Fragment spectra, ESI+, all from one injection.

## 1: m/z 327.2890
81.0684 <47> | 83.0847 <21> (C6H11+) | 95.0850 <38> (C7H11+) | 97.0984 <37> | 111.1154 <21> (C8H15+) | 123.1176 <23> | 141.1268 <82> (C9H17O+ loss of C11H22O2) | 179.1799 <18> | 245.2280 <29> | 253.2521 <51> (C17H33O+ loss of C3H6O2) | 263.2357 <38> (C18H31O+ loss of C2H8O2) | 281.2488 <34> | 299.2556 <100> (C18H35O3+ loss of C2H4) | 300.2598 <30>
ID: A weak lead: FA 18:1;O ethyl ester, C20H38O3, [M+H]+. A better scan would help confirm this. Confidence 0.52. tR 407 s.

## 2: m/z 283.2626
81.0686 <40> (C6H9+) | 83.0840 <64> | 97.1002 <85> (C7H13+ loss of C11H22O2) | 111.0793 <49> (C7H11O+ loss of C11H24O) | 121.0998 <59> (C9H13+ loss of C9H22O2) | 125.0951 <65> (C8H13O+ loss of C10H22O) | 135.1151 <64> | 139.1105 <40> (C9H15O+ loss of C9H20O) | 149.1317 <55> (C11H17+ loss of C7H18O2) | 153.1256 <41> | 163.1475 <53> | 247.2416 <100> (C18H31+ loss of 2 H2O) | 265.2516 <57> (C18H33O+ loss of H2O) | 283.2614 <52> (precursor)
ID: Composition C18H35O2+; not identified further. A better scan would help confirm this. Confidence 0.97. tR 409 s.

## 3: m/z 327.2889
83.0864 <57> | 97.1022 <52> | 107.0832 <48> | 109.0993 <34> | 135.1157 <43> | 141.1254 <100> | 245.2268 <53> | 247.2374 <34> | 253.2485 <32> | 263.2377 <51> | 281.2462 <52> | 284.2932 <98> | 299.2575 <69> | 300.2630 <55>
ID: Best ion formula, uncertain: C20H39O3+. Some main peaks are unassigned, so the spectrum may be mixed. tR 409 s.

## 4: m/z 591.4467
109.1009 <1> | 127.1107 <1> | 171.1374 <96> (C10H19O2+) | 172.1408 <7> | 199.1686 <5> (C12H23O2+) | 227.2003 <100> (C14H27O2+) | 228.2038 <13> | 311.2942 <11> (C20H39O2+) | 312.2965 <2>
ID: [M+H]+ of C32H62O9; probably CCCCCCCCCCCC(=O)OCCOCCOCCOCCOCCOCCOC(=O)CCCCCCC or a near isomer. Confidence 0.73. tR 438 s.
Structure candidates for C32H62O9 [M+H]+, most likely first: 73% CCCCCCCCCCCC(=O)OCCOCCOCCOCCOCCOCCOC(=O)CCCCCCC | 3% CCCCCCCCCCCC(=O)OCCOCCOCCOCCOCCOCCOC(=O)C(CC)CCCC | 24% not listed

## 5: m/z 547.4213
123.1167 <1> | 143.1079 <2> | 171.1378 <93> (C10H19O2+) | 172.1412 <9> | 199.1697 <2> | 227.2004 <100> (C14H27O2+) | 228.2033 <12> | 229.2069 <1> | 255.2328 <1> | 311.2958 <16> | 312.2977 <3>
ID: Tentatively CCCCCCCCCCCC(=O)OCCOCCOCCOCCOCCOC(=O)CCCCCCC or a related isomer (C30H58O8, [M+H]+). Confidence 0.70. tR 444 s.
Structure candidates for C30H58O8 [M+H]+, most likely first: 70% CCCCCCCCCCCC(=O)OCCOCCOCCOCCOCCOC(=O)CCCCCCC | 8% CCCCCCCCCCCC(=O)OCCOCCOCCOCCOCCOC(=O)C(CC)CCCC | 22% not listed

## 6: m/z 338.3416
81.0700 <7> (C6H9+) | 83.0845 <25> (C6H11+) | 95.0842 <7> (C7H11+) | 97.1002 <15> (C7H13+) | 100.0741 <10> | 109.1017 <7> | 111.0784 <7> | 111.1158 <10> (C8H15+) | 114.0911 <8> (C6H12NO+) | 135.1171 <7> (C10H15+) | 303.3040 <18> (C22H39+ loss of H2O + NH3) | 321.3135 <36> (C22H41O+ loss of NH3) | 322.3175 <10> | 338.3402 <100> (precursor)
ID: A weak lead: FA 22:1 amide, C22H43NO, [M+H]+. Confidence 0.50. tR 456 s.

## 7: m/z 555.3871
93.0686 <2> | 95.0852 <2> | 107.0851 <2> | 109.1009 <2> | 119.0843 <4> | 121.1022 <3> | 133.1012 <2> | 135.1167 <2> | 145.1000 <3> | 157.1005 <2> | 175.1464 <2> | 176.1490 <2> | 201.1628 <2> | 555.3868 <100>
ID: Small ions: 157.1005 C12H13+, 145.1000 C11H13+, 135.1167 C10H15+, 133.1012 C10H13+, 119.0843 C9H11+, 109.1009 C8H13+, 107.0851 C8H11+, 95.0852 C7H11+, 93.0686 C7H9+. tR 458 s.

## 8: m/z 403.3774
83.0862 <4> | 85.0990 <11> | 89.0586 <100> | 90.0611 <4> | 95.0832 <4> | 97.1014 <4> | 99.1122 <4> | 107.0689 <8> (C4H11O3+) | 113.1302 <3> | 133.0856 <21> | 141.1599 <4> | 151.0961 <45> (C6H15O4+) | 312.2984 <5> | 401.3869 <9>
ID: C24H51O4+; most likely C24H50O4 as [M+H]+. No structure assigned. A better scan would help confirm this. Confidence 0.87. tR 466 s.
Structure candidates for C24H50O4 [M+H]+, most likely first: 31% 2-[2-(2-octadecoxyethoxy)ethoxy]ethanol, CCCCCCCCCCCCCCCCCCOCCOCCOCCO | 69% not listed

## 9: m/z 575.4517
81.0690 <1> | 85.1007 <2> | 95.0848 <2> | 171.1385 <3> | 199.1690 <96> (C12H23O2+) | 200.1717 <8> | 227.2003 <100> (C14H27O2+) | 228.2034 <13> | 229.2092 <1> | 255.2315 <3> | 311.2937 <1> | 339.3259 <9> (C22H43O2+) | 340.3296 <1> | 572.4216 <1>
ID: [M+H]+ of C32H62O8; probably CCCCCCCCCCCC(=O)OCCOCCOCCOCCOCCOC(=O)CCCCCCCCC or a near isomer. Confidence 0.71. tR 473 s.
Structure candidates for C32H62O8 [M+H]+, most likely first: 71% CCCCCCCCCCCC(=O)OCCOCCOCCOCCOCCOC(=O)CCCCCCCCC | 29% not listed

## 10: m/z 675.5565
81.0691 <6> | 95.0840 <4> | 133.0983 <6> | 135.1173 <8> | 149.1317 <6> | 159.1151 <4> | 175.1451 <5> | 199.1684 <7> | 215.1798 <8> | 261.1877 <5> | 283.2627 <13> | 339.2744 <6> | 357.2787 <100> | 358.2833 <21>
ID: Small ions: 149.1317 C11H17+, 81.0691 C6H9+. tR 482 s.

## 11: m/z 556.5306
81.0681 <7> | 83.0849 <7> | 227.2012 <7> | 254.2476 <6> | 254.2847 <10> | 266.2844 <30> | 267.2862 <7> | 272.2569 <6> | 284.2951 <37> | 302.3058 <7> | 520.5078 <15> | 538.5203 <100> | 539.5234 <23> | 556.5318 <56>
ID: Losses from the precursor: 2 H2O to 520.5078. Small ions: 83.0849 C6H11+. tR 523 s.

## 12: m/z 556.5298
81.0682 <8> | 83.0854 <7> (C6H11+) | 227.1991 <6> (C14H27O2+) | 254.2830 <7> (C17H36N+) | 266.2855 <26> | 284.2933 <39> (C18H38NO+) | 285.2998 <6> | 302.3059 <9> | 520.5101 <14> | 521.5120 <5> | 538.5195 <100> (C34H68NO3+ loss of H2O) | 539.5248 <30> | 540.5206 <5> | 556.5296 <62> (precursor)
ID: Likely the lipid Cer 34:0;O3 (C34H69NO4, [M+H]+). Confidence 0.85. tR 525 s.

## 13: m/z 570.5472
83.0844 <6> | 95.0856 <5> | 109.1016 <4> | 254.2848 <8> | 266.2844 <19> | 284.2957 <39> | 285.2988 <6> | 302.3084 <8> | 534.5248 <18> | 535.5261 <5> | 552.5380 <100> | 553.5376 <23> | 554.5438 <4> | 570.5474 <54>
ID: Losses from the precursor: 2 H2O to 534.5248. Small ions: 95.0856 C7H11+, 83.0844 C6H11+. tR 538 s.

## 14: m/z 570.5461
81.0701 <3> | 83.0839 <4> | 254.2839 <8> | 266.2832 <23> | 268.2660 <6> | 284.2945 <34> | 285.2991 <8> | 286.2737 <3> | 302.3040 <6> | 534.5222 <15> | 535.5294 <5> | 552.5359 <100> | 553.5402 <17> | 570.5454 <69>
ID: Composition C35H72NO4+; not identified further. tR 539 s.

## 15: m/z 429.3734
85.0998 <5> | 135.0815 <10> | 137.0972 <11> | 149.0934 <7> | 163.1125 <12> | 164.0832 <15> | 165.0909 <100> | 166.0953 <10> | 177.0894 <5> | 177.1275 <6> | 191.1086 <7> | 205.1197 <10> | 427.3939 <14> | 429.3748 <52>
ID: Ranked ion formulas (unconfirmed): C29H49O2+ (score 0.86, explains 34%). Assuming C29H49O2+: fragments: 177.1275 C12H17O+, 177.0894 C11H13O2+, 165.0909 C10H13O2+, 85.0998 C6H13+. tR 547 s.

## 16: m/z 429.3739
119.0851 <4> | 121.0648 <7> (C8H9O+) | 135.0798 <4> | 136.0873 <6> | 137.0964 <7> (C9H13O+) | 163.1115 <6> (C11H15O+) | 164.0826 <12> (C10H12O2+•) | 165.0908 <100> (C10H13O2+) | 166.0944 <7> | 177.0897 <8> (C11H13O2+) | 191.1068 <6> | 205.1216 <9> (C13H17O2+) | 427.3902 <5> | 429.3738 <45> (precursor)
ID: C29H49O2+; most likely C29H48O2 as [M+H]+. No structure assigned. Confidence 0.72. tR 548 s.
Structure candidates for C29H48O2 [M+H]+, most likely first: 30% C=C(C)CCCC(C)CCCC(C)CCCC1(C)CCc2c(C)c(O)c(C)c(C)c2O1 | 3% C=C(C)C(CCC(C)CCCC(C)C)CCC1(C)CCc2c(C)c(O)c(C)c(C)c2O1 | 67% not listed

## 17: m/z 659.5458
109.0993 <2> | 227.1462 <2> | 227.2007 <100> (C14H27O2+) | 228.2049 <14> | 229.2073 <2> | 255.2315 <94> (C16H31O2+) | 256.2375 <13> | 257.2363 <1> | 282.8068 <1> | 283.2625 <90> (C18H35O2+) | 284.2685 <17> | 285.2621 <2> | 311.2992 <1> | 656.5447 <2>
ID: Best ion formula, uncertain: C38H75O8+. This ion alone may not settle the call. Confidence 0.56. tR 558 s.

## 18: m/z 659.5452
95.0839 <2> | 199.1688 <3> | 227.2002 <100> (C14H27O2+) | 228.2021 <14> | 229.2087 <1> | 255.2314 <57> (C16H31O2+) | 256.2341 <12> | 257.2376 <2> | 283.2632 <93> (C18H35O2+) | 284.2663 <17> | 285.2680 <2> | 311.2985 <1> | 328.2922 <1>
ID: Best ion formula, uncertain: C38H75O8+. This ion alone may not settle the call. Confidence 0.72. tR 559 s.

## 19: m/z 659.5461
123.1196 <1> | 199.1697 <6> | 200.1769 <3> | 200.1996 <1> | 227.2003 <100> (C14H27O2+) | 228.2042 <17> | 255.2313 <55> (C16H31O2+) | 256.2332 <10> | 283.2634 <87> | 284.2673 <11> | 285.2704 <2> | 311.2954 <6> | 357.2760 <3> | 395.1973 <1>
ID: Best ion formula, uncertain: C38H75O8+. This ion alone may not settle the call. Confidence 0.51. tR 560 s.

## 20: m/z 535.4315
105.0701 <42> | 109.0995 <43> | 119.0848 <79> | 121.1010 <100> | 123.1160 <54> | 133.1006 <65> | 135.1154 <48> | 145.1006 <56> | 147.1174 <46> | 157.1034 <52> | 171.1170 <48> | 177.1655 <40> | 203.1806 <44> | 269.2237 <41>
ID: Small ions: 145.1006 C11H13+, 135.1154 C10H15+, 133.1006 C10H13+, 123.1160 C9H15+, 121.1010 C9H13+, 119.0848 C9H11+, 105.0701 C8H9+. tR 562 s.

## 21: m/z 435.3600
98.9832 <100> (H4O4P+) | 116.9962 <9> | 135.1160 <3> | 140.0650 <1> | 157.0867 <2> | 211.1353 <3> | 282.2197 <3> | 283.2199 <3> | 308.2346 <2> | 350.2783 <3> | 433.2882 <4>
ID: [M+H]+ of C24H51O4P; best candidate, uncertain: Tris(2-ethylhexyl)phosphate, CCCCC(CC)COP(=O)(OCC(CC)CCCC)OCC(CC)CCCC. Class: Organic phosphoric acids and derivatives. A better scan would help confirm this. Confidence 0.52. tR 562 s.
Structure candidates for C24H51O4P [M+H]+, most likely first: 52% Tris(2-ethylhexyl)phosphate, CCCCC(CC)COP(=O)(OCC(CC)CCCC)OCC(CC)CCCC | 12% trioctyl phosphate, CCCCCCCCOP(=O)(OCCCCCCCC)OCCCCCCCC | 5% tris(6-methylheptan-2-yl) phosphate, CC(C)CCCC(C)OP(=O)(OC(C)CCCC(C)C)OC(C)CCCC(C)C | 4% trioctan-4-yl phosphate, CCCCC(CCC)OP(=O)(OC(CCC)CCCC)OC(CCC)CCCC | 4% tris(5-methylheptyl) phosphate, CCC(C)CCCCOP(=O)(OCCCCC(C)CC)OCCCCC(C)CC | 23% not listed

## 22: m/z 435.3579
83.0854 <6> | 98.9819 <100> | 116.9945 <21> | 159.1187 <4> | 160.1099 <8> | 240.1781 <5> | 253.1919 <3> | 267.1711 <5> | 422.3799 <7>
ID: Best ion formula, uncertain: C24H52O4P+. A better scan would help confirm this. Some main peaks are unassigned, so the spectrum may be mixed. tR 563 s.

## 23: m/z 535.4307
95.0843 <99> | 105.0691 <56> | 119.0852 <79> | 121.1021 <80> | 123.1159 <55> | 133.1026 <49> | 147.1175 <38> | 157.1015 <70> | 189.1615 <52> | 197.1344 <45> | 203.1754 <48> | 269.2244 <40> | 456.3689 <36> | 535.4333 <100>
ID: Small ions: 123.1159 C9H15+, 119.0852 C9H11+, 105.0691 C8H9+, 95.0843 C7H11+. tR 564 s.

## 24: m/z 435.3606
98.9835 <100> (H4O4P+) | 116.9950 <8> | 133.0819 <5> | 135.0020 <3> | 139.1477 <3> | 144.0813 <4> | 162.1460 <5> | 174.1277 <5> | 282.2218 <3> | 305.2014 <3> | 308.2374 <5> | 379.3010 <3> | 432.4079 <5> | 433.3582 <3>
ID: Tentatively Tris(2-ethylhexyl)phosphate, CCCCC(CC)COP(=O)(OCC(CC)CCCC)OCC(CC)CCCC or a related isomer (C24H51O4P, [M+H]+). Confidence 0.55. tR 566 s.
Structure candidates for C24H51O4P [M+H]+, most likely first: 33% Tris(2-ethylhexyl)phosphate, CCCCC(CC)COP(=O)(OCC(CC)CCCC)OCC(CC)CCCC | 67% not listed

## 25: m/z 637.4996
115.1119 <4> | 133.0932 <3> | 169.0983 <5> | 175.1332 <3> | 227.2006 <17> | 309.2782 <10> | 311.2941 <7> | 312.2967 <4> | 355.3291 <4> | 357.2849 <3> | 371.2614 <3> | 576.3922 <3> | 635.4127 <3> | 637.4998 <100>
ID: Small ions: 115.1119 C7H15O+. tR 567 s.

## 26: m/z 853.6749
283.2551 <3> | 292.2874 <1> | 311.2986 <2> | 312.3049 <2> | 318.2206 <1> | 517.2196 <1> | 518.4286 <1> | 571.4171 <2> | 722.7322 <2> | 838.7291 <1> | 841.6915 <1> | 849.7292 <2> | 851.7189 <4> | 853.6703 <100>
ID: Best ion formula, uncertain: C48H94NaO10+. This ion alone may not settle the call. tR 587 s.

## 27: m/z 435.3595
81.0714 <3> | 98.9832 <100> (H4O4P+) | 116.9949 <10> | 160.1145 <2> | 206.0986 <3> | 210.1281 <2> | 308.2369 <11> | 309.2441 <3> | 364.2945 <2> | 387.3217 <2> | 405.1830 <3> | 432.4557 <3> | 433.3315 <3> | 433.4234 <3>
ID: Tentatively Tris(2-ethylhexyl)phosphate, CCCCC(CC)COP(=O)(OCC(CC)CCCC)OCC(CC)CCCC or a related isomer (C24H51O4P, [M+H]+). Class: Organic phosphoric acids and derivatives. Confidence 0.55. tR 599 s.
Structure candidates for C24H51O4P [M+H]+, most likely first: 33% Tris(2-ethylhexyl)phosphate, CCCCC(CC)COP(=O)(OCC(CC)CCCC)OCC(CC)CCCC | 4% didodecyl hydrogen phosphate, CCCCCCCCCCCCOP(=O)(O)OCCCCCCCCCCCC | 4% trioctyl phosphate, CCCCCCCCOP(=O)(OCCCCCCCC)OCCCCCCCC | 59% not listed

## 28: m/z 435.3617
93.0222 <4> | 98.9827 <100> (H4O4P+) | 115.0642 <3> | 116.9936 <11> | 132.0980 <3> | 137.1085 <3> | 199.1655 <3> | 282.2261 <7> | 306.2296 <3> | 308.2323 <5> | 315.2334 <3> | 366.9961 <3> | 433.1348 <3> | 433.2914 <4>
ID: Tentatively Tris(2-ethylhexyl)phosphate, CCCCC(CC)COP(=O)(OCC(CC)CCCC)OCC(CC)CCCC or a related isomer (C24H51O4P, [M+H]+). A better scan would help confirm this. Confidence 0.51. tR 600 s.
Structure candidates for C24H51O4P [M+H]+, most likely first: 27% Tris(2-ethylhexyl)phosphate, CCCCC(CC)COP(=O)(OCC(CC)CCCC)OCC(CC)CCCC | 3% didodecyl hydrogen phosphate, CCCCCCCCCCCCOP(=O)(O)OCCCCCCCCCCCC | 3% trioctyl phosphate, CCCCCCCCOP(=O)(OCCCCCCCC)OCCCCCCCC | 67% not listed

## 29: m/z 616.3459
84.0865 <6> | 98.9876 <5> | 117.9559 <8> | 136.1026 <7> | 165.1254 <6> | 207.0067 <19> | 268.0587 <5> (C15H10NO4+) | 286.0690 <100> (C15H12NO5+) | 287.0726 <7> | 378.1134 <11> (C11H25NO11P+) | 414.7722 <6> | 555.2962 <6> | 570.4369 <6> | 613.4911 <5>
ID: C27H55NO12P+; most likely C27H54NO12P as [M+H]+. No structure assigned. A better scan would help confirm this. Confidence 0.74. tR 606 s.

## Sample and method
Organism: Homo sapiens
MS platform: maXis
Material: feces (swab extract)
Extract: 90% ethanol-water
Data set: AMG Veg 500 09222016
Tags: fecal, American Gut, plant eaters
